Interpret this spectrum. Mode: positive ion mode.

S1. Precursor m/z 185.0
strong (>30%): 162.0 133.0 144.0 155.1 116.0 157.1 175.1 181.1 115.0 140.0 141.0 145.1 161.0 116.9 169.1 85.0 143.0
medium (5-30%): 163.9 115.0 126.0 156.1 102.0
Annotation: Likely inorganic or metal-containing ion. RT 2.4 min.

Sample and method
Sample origin: Montipora flabellata
Instrument: maXis
Method: positive mode LC-MS, maXis
Title: Waiopae Positive LCMS profile
Tags: marine
Repository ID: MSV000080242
